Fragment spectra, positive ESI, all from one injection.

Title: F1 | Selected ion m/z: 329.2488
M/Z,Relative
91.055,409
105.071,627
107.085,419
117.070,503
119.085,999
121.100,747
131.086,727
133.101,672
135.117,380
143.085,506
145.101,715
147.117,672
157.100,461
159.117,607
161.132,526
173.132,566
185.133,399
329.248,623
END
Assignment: Ion formula C22H33O2+; adduct and structure open. A better scan would help confirm this. Estimated probability 0.97. Eluted at 10.8 min.
Peaks:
m/z 329.248 C22H33O2+ (precursor)
m/z 185.133 C14H17+
m/z 173.132 C13H17+
m/z 161.132 C12H17+
m/z 159.117 C12H15+
m/z 157.100 C12H13+
m/z 147.117 C11H15+
m/z 145.101 C11H13+
m/z 143.085 C11H11+
m/z 135.117 C10H15+
m/z 133.101 C10H13+
m/z 131.086 C10H11+
m/z 121.100 C9H13+
m/z 119.085 C9H11+
m/z 117.070 C9H9+
m/z 107.085 C8H11+
m/z 105.071 C8H9+
m/z 91.055 C7H7+

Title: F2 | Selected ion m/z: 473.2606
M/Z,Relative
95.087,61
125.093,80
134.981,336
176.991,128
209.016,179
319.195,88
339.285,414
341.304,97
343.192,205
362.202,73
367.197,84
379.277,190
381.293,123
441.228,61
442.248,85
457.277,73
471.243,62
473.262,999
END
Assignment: Ion formula probably C22H43NaO7P+. Estimated probability 0.66. Eluted at 10.9 min.
Peaks:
m/z 473.262 C22H43NaO7P+ (precursor)
m/z 381.293 C21H42NaO4+ (loss of CHO3P)
m/z 379.277 C21H40NaO4+ (loss of CH3O3P)
m/z 341.304 C21H41O3+
m/z 176.991 C3H7NaO5P+
m/z 134.981 CH5NaO4P+
m/z 125.093 C6H14NaO+
m/z 95.087 C7H11+
Ranked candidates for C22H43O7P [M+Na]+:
CCCCCCCCC=CCCCCCCCC(=O)OCC(O)COP(=O)(O)OC: 23%
(2-methoxy-3-phosphonooxypropyl) (Z)-octadec-9-enoate, CCCCCCCCC=CCCCCCCCC(=O)OCC(COP(=O)(O)O)OC: 8%
CCCCCCCCC=CCCCCCCCC(=O)OC(CO)COP(=O)(O)OC: 5%
other: 64%

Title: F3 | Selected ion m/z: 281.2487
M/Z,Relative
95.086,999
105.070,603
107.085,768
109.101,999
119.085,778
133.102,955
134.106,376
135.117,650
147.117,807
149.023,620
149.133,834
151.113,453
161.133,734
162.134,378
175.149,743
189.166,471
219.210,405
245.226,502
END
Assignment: Ion formula C18H33O2+; adduct and structure open. A better scan would help confirm this. Estimated probability 0.97. Eluted at 10.9 min.
Peaks:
m/z 245.226 C18H29+ (loss of 2 H2O)
m/z 219.210 C16H27+ (loss of C2H6O2)
m/z 149.133 C11H17+
m/z 147.117 C11H15+
m/z 135.117 C10H15+
m/z 133.102 C10H13+
m/z 119.085 C9H11+
m/z 109.101 C8H13+
m/z 107.085 C8H11+
m/z 105.070 C8H9+
m/z 95.086 C7H11+

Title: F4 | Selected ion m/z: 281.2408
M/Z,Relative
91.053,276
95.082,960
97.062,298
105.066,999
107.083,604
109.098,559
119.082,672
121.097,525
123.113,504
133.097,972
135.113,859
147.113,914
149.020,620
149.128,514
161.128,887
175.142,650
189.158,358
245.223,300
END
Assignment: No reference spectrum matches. No formula scored well. Eluted at 11.0 min.

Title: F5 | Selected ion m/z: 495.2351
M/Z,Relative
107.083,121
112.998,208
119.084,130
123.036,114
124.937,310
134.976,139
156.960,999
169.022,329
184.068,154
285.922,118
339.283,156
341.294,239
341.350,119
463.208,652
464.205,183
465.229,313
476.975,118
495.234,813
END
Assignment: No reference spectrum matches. No formula scored well. Mass differences fit CH4O to 463.208. Small ions: 169.022 C6H5N2O4+. Eluted at 11.0 min.

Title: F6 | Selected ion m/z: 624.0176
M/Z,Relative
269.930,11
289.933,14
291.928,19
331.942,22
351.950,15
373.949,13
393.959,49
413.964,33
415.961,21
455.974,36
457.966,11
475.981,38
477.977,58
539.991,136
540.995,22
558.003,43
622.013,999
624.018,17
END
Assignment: Reads as inorganic or metal-containing ion. Estimated probability 0.80. Eluted at 11.2 min.

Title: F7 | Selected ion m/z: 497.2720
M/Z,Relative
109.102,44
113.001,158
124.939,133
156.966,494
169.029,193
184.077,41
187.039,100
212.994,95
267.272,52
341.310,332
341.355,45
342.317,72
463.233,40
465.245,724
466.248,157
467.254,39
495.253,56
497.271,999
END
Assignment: Ion formula probably C28H43NaO4P+. Another ion of the same compound would help confirm this. Estimated probability 0.64. Eluted at 11.3 min.
Peaks:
m/z 497.271 C28H43NaO4P+ (precursor)
m/z 465.245 C27H39NaO3P+ (loss of CH4O)
m/z 109.102 C8H13+

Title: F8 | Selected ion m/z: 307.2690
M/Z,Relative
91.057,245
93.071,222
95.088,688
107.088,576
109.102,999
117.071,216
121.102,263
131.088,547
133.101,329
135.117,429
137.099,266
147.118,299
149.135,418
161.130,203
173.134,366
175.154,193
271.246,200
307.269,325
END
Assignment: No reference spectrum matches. No formula scored well. Mass differences fit 2 H2O to 271.246. Small ions: 93.071 C7H9+. Eluted at 11.3 min.

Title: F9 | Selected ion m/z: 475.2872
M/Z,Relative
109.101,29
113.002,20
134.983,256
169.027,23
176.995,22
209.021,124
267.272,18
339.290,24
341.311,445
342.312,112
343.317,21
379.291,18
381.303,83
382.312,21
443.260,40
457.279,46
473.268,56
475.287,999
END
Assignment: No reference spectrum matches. No formula scored well. Mass differences fit H2O to 457.279. Small ions: 109.101 C8H13+. Eluted at 11.3 min.

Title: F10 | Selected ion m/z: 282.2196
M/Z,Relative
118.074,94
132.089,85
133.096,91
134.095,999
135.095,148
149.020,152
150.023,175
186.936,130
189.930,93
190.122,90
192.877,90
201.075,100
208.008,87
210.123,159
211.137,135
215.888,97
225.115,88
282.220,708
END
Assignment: Ion C20H28N+, likely [M+H]+ of C20H27N; structure open. A better scan would help confirm this. Estimated probability 0.89. Eluted at 11.4 min.
Peaks:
m/z 282.220 C20H28N+ (precursor)
m/z 134.095 C9H12N+
Ranked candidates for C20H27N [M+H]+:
DBDPA, CC(C)(C)c1ccc(Nc2ccc(C(C)(C)C)cc2)cc1: 30%
N-phenyl-4-(2,4,4-trimethylpentan-2-yl)aniline, CC(C)(C)CC(C)(C)c1ccc(Nc2ccccc2)cc1: 23%
other: 47%

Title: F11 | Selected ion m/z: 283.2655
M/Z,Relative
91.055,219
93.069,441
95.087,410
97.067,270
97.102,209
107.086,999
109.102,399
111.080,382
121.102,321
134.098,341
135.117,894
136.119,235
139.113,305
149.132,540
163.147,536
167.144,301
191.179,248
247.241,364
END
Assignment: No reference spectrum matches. No formula scored well. Small ions: 109.102 C8H13+, 97.102 C7H13+. Eluted at 11.5 min.

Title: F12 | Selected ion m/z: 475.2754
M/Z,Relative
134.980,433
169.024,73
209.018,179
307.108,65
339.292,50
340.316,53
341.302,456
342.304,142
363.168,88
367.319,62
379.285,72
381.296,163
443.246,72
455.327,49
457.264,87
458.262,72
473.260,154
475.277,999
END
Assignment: Likely CCCCCCCCCCCCCCCCCC(=O)OCC(O)COP(=O)(O)OC or a close isomer (C22H45O7P, [M+Na]+). Likely class: Glycerophospholipids. Estimated probability 0.70. Eluted at 11.6 min.
Peaks:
m/z 475.277 C22H45NaO7P+ (precursor)
m/z 457.264 C22H43NaO6P+ (loss of H2O)
m/z 443.246 C21H41NaO6P+ (loss of CH4O)
m/z 381.296 C21H42NaO4+ (loss of CH3O3P)
m/z 367.319 C21H44NaO3+
m/z 341.302 C21H41O3+
m/z 134.980 CH5NaO4P+
Ranked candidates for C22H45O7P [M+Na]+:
CCCCCCCCCCCCCCCCCC(=O)OCC(O)COP(=O)(O)OC: 70%
other: 30%

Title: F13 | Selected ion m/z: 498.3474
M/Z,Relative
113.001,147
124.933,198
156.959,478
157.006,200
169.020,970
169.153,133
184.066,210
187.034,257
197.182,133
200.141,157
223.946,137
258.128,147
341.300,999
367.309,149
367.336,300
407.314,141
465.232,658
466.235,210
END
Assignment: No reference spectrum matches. No formula scored well. Eluted at 11.7 min.

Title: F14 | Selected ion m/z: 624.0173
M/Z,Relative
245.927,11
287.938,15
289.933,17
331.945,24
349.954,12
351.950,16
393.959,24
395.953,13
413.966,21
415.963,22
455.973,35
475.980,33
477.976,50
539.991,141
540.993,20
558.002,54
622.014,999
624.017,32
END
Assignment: Reads as inorganic or metal-containing ion. Estimated probability 0.80. Eluted at 11.7 min.

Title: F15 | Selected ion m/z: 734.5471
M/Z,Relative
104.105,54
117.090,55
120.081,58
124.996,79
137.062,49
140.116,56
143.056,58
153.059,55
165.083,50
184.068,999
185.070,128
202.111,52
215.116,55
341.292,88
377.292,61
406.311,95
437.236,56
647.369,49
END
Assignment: Ion formula probably C43H77NO6P+. Some main peaks are unassigned, so the spectrum may be mixed. Eluted at 11.7 min.

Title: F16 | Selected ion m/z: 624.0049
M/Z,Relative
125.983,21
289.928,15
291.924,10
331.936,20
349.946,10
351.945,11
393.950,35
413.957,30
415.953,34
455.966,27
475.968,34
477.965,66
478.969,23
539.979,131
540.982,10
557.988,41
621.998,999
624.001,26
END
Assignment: Reads as inorganic or metal-containing ion. Estimated probability 0.80. Eluted at 11.7 min.

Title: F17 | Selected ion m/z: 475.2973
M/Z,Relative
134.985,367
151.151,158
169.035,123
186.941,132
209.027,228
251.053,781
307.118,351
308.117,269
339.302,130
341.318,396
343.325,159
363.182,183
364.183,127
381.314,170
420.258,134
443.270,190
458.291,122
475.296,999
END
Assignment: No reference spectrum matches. No formula scored well. Mass differences fit CH4O to 443.270. Eluted at 12.7 min.

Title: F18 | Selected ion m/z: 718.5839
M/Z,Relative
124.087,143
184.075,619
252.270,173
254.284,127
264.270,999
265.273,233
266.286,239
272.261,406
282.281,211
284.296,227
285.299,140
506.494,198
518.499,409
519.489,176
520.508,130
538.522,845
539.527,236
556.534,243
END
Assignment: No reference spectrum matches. No formula scored well. Mass differences fit C6H10O5 to 556.534, C6H12O6 to 538.522. Eluted at 12.9 min.

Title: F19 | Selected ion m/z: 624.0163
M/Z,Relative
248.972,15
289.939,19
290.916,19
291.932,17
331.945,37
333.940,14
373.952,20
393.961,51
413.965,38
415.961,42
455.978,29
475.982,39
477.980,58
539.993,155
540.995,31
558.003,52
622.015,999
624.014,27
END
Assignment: Reads as inorganic or metal-containing ion. Estimated probability 0.80. Eluted at 13.2 min.

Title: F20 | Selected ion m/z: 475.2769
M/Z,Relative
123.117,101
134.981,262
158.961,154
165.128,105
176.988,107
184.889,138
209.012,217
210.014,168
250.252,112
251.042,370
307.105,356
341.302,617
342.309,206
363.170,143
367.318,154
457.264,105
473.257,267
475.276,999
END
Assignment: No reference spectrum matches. No formula scored well. Mass differences fit H2O to 457.264. Small ions: 123.117 C9H15+. Eluted at 13.2 min.

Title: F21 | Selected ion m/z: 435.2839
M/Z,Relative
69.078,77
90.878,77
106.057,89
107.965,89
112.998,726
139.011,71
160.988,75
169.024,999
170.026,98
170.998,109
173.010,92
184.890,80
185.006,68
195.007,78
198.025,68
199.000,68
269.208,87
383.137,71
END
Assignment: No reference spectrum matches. No formula scored well. Eluted at 13.2 min.

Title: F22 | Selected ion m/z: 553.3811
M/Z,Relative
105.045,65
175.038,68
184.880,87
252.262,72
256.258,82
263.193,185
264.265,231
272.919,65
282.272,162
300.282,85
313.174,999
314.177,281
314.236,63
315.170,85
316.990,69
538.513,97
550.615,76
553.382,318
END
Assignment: Ion formula probably C30H58NaO5S+. A better scan would help confirm this. Some main peaks are unassigned, so the spectrum may be mixed. Eluted at 13.4 min.

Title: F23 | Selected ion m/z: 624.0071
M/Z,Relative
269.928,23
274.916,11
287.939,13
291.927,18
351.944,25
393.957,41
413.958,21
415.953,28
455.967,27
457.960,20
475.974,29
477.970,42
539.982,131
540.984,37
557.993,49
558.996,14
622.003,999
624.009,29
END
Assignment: Reads as inorganic or metal-containing ion. Estimated probability 0.80. Eluted at 13.4 min.

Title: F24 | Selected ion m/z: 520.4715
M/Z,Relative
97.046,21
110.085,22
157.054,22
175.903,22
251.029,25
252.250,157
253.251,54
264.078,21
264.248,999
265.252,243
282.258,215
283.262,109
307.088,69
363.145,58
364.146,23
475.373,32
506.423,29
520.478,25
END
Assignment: Ion formula probably C33H62NO3+. Another ion of the same compound would help confirm this. Some main peaks are unassigned, so the spectrum may be mixed. Eluted at 13.7 min.

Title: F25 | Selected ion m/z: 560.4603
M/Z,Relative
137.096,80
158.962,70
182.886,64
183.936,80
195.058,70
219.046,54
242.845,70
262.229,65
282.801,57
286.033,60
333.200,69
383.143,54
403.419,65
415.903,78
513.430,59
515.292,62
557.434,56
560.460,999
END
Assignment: Ion formula probably C33H63NNaO4+. Another ion of the same compound would help confirm this. Eluted at 13.8 min.

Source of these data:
Organism: Homo sapiens
MS platform: maXis
Study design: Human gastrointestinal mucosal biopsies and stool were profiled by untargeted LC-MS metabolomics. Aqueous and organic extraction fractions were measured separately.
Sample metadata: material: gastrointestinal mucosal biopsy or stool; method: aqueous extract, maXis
Project: Human dataset
